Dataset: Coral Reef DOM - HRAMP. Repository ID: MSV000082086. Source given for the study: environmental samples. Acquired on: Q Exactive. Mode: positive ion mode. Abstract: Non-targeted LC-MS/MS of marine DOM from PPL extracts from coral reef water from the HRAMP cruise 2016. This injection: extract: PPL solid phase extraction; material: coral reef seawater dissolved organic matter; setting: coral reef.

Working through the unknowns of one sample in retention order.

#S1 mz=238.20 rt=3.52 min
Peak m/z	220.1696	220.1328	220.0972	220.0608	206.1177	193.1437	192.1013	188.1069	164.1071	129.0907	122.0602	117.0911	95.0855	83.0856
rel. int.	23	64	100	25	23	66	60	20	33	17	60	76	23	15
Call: No annotation.

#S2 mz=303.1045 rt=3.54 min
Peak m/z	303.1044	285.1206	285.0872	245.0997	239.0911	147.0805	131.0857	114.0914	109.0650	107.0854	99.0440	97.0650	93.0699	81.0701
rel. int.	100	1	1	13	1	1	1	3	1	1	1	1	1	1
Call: Small ions: 131.0857 C10H11+, 114.0914 C6H12NO+, 109.0650 C7H9O+, 107.0854 C8H11+, 99.0440 C5H7O2+, 97.0650 C6H9O+, 93.0699 C7H9+, 81.0701 C6H9+.

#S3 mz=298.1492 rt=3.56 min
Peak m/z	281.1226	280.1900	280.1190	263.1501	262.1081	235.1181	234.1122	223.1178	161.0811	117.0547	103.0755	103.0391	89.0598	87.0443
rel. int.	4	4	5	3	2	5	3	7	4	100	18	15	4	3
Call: Small ions: 117.0547 C5H9O3+, 103.0755 C5H11O2+, 103.0391 C4H7O3+.

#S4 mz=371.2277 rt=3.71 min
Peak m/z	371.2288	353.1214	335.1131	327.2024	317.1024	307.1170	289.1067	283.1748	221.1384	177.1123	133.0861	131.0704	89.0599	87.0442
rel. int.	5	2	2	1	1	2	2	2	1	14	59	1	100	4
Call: Small ions: 133.0861 C6H13O3+, 89.0599 C4H9O2+. Often a marker: 133.0861 (polyethylene glycol unit), 89.0599 (polyethylene glycol unit); isomers are possible.

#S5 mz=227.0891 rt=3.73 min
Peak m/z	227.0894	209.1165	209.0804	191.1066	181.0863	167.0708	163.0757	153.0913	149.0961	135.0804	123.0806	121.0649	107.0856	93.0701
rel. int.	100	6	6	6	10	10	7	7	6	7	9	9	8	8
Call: No confident match or formula.

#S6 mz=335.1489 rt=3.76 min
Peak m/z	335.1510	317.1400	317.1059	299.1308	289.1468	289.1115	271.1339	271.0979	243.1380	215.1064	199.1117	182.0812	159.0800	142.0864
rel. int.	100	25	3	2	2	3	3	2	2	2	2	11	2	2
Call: Small ions: 142.0864 C7H12NO2+.

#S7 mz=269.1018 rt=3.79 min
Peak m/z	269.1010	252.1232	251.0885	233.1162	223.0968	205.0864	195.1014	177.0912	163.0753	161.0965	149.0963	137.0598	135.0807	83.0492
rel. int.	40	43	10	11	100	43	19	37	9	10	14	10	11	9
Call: Small ions: 149.0963 C10H13O+, 135.0807 C9H11O+, 83.0492 C5H7O+.

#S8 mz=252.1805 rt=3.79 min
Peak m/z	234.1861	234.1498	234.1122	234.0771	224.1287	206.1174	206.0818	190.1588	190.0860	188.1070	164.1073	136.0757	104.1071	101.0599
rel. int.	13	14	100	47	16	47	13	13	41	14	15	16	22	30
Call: Small ions: 104.1071 C5H14NO+. Often a marker: 104.1071 (choline); isomers are possible.
